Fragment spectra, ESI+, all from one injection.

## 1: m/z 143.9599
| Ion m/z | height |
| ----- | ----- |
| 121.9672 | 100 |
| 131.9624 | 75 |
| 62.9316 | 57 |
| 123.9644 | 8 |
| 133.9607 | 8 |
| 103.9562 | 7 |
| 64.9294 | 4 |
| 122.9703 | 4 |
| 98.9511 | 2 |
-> Likely inorganic or metal-containing ion. (p = 0.80). RT 738 s.

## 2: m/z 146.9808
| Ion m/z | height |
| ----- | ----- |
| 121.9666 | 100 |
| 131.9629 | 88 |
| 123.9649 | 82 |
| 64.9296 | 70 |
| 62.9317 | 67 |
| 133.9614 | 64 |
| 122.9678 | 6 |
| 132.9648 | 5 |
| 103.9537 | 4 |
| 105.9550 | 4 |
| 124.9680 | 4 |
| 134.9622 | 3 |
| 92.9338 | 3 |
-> Likely inorganic or metal-containing ion. (p = 0.80). RT 710 s.

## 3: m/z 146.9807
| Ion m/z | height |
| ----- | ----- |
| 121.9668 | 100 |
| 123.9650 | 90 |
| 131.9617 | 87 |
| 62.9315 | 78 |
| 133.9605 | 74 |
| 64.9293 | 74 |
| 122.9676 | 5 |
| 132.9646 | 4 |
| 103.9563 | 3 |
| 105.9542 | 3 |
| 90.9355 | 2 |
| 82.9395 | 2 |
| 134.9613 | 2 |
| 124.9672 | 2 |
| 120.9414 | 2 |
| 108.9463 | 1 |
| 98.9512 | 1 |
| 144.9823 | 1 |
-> Likely inorganic or metal-containing ion. (p = 0.80). RT 789 s.

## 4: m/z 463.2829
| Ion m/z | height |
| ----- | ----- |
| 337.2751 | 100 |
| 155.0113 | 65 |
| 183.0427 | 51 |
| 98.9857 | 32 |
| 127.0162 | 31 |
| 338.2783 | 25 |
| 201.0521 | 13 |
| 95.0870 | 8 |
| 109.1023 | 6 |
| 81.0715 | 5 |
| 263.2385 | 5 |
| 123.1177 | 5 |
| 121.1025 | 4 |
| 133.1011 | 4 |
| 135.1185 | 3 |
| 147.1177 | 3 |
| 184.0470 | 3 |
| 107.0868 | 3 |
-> [M+H]+ of C23H43O7P; a weak lead is CCCCCC=CCC=CCCCCCCCC(=O)OCC(O)COP(=O)(O)OCC or something close to it. (p = 0.52). RT 449 s.
Ranked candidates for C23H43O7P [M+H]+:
41% CCCCCC=CCC=CCCCCCCCC(=O)OCC(O)COP(=O)(O)OCC
5% CCCCCC=CCC=CCCCCCCCC(=O)OC(CO)COP(=O)(O)OCC (in silico)
54% none of these

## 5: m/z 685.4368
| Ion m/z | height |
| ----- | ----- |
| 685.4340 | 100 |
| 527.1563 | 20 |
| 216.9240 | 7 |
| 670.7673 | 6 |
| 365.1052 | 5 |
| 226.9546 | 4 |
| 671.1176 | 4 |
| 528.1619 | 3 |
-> Best ion formula, uncertain: C42H63NaO4P+. This ion alone may not settle the call. RT 709 s.

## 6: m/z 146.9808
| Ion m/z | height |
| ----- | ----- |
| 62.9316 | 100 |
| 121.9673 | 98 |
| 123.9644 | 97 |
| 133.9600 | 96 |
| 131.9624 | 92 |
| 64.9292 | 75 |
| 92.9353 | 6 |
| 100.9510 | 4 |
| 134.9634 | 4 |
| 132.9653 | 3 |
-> Likely inorganic or metal-containing ion. (p = 0.80). RT 743 s.

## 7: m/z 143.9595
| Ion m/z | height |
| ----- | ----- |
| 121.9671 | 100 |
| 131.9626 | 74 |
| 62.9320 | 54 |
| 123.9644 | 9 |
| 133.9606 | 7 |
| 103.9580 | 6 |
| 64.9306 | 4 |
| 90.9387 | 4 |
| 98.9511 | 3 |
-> Likely inorganic or metal-containing ion. (p = 0.80). RT 706 s.

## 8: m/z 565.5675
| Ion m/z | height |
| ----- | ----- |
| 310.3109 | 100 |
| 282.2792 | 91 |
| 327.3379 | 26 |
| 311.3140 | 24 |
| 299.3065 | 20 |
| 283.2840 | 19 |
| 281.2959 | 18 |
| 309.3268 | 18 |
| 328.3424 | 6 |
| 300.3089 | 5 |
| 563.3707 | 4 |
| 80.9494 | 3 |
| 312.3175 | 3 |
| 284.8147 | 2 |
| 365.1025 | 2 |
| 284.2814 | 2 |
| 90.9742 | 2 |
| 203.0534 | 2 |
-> [M+H]+ of C36H72N2O2; a weak lead is N-[2-(hexadecanoylamino)ethyl]octadecanamide, CCCCCCCCCCCCCCCCCC(=O)NCCNC(=O)CCCCCCCCCCCCCCC or something close to it. Likely class: Fatty Acyls. (p = 0.64). RT 786 s.
Ranked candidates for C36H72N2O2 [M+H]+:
64% N-[2-(hexadecanoylamino)ethyl]octadecanamide, CCCCCCCCCCCCCCCCCC(=O)NCCNC(=O)CCCCCCCCCCCCCCC
36% none of these

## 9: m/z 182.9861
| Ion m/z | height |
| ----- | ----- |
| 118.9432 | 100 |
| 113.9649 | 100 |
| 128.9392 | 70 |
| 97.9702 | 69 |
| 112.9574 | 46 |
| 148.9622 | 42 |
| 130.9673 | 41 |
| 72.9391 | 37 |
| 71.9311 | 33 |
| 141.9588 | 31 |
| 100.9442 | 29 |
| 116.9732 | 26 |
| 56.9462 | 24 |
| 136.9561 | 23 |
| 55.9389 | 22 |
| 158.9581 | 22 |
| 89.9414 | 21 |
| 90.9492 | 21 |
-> Likely inorganic or metal-containing ion. (p = 0.80). RT 800 s.

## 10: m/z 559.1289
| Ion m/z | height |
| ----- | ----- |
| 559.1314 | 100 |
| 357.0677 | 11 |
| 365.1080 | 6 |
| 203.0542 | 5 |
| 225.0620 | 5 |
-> Likely siloxane background ion. A better scan would help confirm this. (p = 0.91). RT 537 s.

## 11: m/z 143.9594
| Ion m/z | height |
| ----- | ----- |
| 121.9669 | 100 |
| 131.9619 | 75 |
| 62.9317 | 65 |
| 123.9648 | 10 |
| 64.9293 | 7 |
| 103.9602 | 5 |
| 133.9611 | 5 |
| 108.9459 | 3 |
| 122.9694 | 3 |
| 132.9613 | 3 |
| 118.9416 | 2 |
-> Likely inorganic or metal-containing ion. (p = 0.80). RT 771 s.

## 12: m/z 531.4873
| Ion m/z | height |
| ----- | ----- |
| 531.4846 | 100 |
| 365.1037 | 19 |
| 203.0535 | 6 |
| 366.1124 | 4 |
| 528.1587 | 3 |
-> Composition C32H64N2NaO2+; not identified further. This ion alone may not settle the call. RT 671 s.

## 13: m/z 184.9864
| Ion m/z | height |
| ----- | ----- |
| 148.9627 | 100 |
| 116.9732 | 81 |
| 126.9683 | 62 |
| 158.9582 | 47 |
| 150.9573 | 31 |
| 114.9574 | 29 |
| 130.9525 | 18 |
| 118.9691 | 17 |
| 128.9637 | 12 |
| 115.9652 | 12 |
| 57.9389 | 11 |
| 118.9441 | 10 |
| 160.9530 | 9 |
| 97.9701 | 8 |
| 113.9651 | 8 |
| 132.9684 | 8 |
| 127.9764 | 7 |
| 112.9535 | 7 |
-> Likely inorganic or metal-containing ion. (p = 0.80). RT 795 s.

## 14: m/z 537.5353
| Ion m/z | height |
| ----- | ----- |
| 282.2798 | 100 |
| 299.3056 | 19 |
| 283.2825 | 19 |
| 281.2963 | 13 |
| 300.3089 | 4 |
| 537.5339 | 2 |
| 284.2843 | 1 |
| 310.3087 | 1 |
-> [M+H]+ of C34H68N2O2; a weak lead is N-[2-(hexadecanoylamino)ethyl]hexadecanamide, CCCCCCCCCCCCCCCC(=O)NCCNC(=O)CCCCCCCCCCCCCCC or something close to it. (p = 0.68). RT 719 s.
Ranked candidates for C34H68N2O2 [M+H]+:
68% N-[2-(hexadecanoylamino)ethyl]hexadecanamide, CCCCCCCCCCCCCCCC(=O)NCCNC(=O)CCCCCCCCCCCCCCC
32% none of these

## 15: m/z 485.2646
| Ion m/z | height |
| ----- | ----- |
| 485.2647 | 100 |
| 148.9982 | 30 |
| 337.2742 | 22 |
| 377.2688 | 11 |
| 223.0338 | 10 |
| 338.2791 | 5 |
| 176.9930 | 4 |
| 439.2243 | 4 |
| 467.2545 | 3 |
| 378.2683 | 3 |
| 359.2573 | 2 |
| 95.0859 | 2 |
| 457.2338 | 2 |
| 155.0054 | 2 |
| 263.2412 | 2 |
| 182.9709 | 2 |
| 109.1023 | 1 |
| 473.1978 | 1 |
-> Mass differences fit H2O to 467.2545, C2H6O to 439.2243. [M+Na]+ of C23H43O7P; a weak lead is CCCCCC=CCC=CCCCCCCCC(=O)OCC(O)COP(=O)(O)OCC or something close to it. (p = 0.55). RT 450 s.
Ranked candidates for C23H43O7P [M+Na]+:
55% CCCCCC=CCC=CCCCCCCCC(=O)OCC(O)COP(=O)(O)OCC
5% CCCCCC=CCC=CCCCCCCCC(=O)OC(CO)COP(=O)(O)OCC (in silico)
40% none of these

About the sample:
Source given for the study: food metagenome
Acquired on: maXis
Study design: A broad survey of food and beverage samples (plant, animal, fungal, complex foods and drinks) profiled by untargeted LC-MS/MS after a standard ethanol extraction. The design is a reference catalogue of many food types rather than a controlled intervention.
Run details: food category: food_source_plant; method: C18 reverse phase UHPLC, ESI positive, Bruker maXis impact HD; setting: solid material, frozen; material: Mung_beans_NS_as_to_fat_added_in_cooking; extract: ethanol-water (19:1)
Study: GFOP - Food - Beverage - Data set 1
